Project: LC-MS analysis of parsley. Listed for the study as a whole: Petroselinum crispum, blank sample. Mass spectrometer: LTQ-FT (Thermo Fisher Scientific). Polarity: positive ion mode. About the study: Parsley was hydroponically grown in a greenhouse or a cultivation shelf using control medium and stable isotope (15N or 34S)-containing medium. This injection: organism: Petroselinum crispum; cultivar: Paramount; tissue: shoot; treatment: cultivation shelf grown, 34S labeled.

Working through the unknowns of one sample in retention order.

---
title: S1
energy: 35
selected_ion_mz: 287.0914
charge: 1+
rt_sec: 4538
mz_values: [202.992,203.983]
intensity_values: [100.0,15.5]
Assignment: Ion formula probably C16H15O5+. This scan alone may not settle the call. Much of the strong signal is not assigned to this ion.

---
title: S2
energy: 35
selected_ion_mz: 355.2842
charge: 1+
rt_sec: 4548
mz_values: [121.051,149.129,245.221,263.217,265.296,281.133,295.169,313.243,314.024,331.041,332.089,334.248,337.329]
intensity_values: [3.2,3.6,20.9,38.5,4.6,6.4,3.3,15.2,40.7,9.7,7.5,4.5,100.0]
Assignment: Ion formula probably C21H39O4+. Much of the strong signal is not assigned to this ion.

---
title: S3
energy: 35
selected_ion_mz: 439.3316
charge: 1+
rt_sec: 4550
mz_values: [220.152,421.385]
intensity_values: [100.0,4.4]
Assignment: The ion is C28H43N2O2+. This scan alone may not settle the call. Much of the strong signal is not assigned to this ion.

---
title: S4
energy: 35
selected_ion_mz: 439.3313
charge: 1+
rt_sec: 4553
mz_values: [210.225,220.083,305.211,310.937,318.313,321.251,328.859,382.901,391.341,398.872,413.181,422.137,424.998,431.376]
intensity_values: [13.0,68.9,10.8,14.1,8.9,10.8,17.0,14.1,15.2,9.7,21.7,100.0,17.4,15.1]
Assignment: The ion is C28H43N2O2+. This scan alone may not settle the call. Much of the strong signal is not assigned to this ion.

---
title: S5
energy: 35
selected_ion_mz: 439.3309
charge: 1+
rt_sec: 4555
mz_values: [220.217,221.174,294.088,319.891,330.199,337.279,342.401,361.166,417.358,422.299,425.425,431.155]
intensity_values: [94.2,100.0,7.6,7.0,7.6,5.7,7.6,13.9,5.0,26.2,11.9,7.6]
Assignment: The ion is C28H43N2O2+. This scan alone may not settle the call. Much of the strong signal is not assigned to this ion.

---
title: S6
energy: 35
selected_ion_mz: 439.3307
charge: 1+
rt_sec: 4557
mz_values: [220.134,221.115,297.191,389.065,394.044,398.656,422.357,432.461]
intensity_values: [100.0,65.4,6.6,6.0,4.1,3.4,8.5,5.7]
ion: ["C13H18NO2+",null,null,null,null,null,null,null]
Assignment: The ion is C28H43N2O2+. This scan alone may not settle the call. Confidence 0.91.

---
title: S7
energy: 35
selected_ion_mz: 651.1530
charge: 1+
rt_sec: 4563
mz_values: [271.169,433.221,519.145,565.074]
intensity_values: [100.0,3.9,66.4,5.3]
ion: ["C18H23O2+",null,null,null]
Assignment: Ion formula probably C27H32NaO17+. Confidence 0.59.

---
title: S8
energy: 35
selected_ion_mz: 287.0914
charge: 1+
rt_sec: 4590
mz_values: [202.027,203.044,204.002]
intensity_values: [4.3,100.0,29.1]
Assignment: Ion formula probably C16H15O5+. This scan alone may not settle the call. Much of the strong signal is not assigned to this ion.

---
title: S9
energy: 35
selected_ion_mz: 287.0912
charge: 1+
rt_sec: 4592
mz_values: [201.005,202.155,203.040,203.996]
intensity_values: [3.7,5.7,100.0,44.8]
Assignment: Ion formula probably C16H15O5+. This scan alone may not settle the call. Much of the strong signal is not assigned to this ion.

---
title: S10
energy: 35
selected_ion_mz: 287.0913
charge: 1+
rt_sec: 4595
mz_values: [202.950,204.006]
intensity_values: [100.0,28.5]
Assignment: Ion formula probably C16H15O5+. This scan alone may not settle the call. Much of the strong signal is not assigned to this ion.

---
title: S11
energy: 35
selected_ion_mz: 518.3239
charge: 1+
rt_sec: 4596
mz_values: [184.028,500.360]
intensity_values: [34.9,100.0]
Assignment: Ion formula probably C26H49NO7P+. This scan alone may not settle the call. Much of the strong signal is not assigned to this ion.

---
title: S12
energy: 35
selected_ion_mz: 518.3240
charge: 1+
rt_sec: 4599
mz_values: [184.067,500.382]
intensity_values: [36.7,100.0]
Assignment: Ion formula probably C26H49NO7P+. This scan alone may not settle the call. Much of the strong signal is not assigned to this ion.

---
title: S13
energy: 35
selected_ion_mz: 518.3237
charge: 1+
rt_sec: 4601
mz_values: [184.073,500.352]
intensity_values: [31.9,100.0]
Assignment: Ion formula probably C26H49NO7P+. Much of the strong signal is not assigned to this ion.

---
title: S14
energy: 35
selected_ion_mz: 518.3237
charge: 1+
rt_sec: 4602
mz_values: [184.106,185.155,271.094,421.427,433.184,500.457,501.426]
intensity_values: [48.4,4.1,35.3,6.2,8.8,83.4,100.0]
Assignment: Ion formula probably C26H49NO7P+. This scan alone may not settle the call. Much of the strong signal is not assigned to this ion.

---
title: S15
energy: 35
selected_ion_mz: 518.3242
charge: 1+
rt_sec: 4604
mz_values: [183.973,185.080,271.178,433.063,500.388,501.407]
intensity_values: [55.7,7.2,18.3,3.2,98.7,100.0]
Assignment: Ion formula probably C26H49NO7P+. This scan alone may not settle the call. Much of the strong signal is not assigned to this ion.
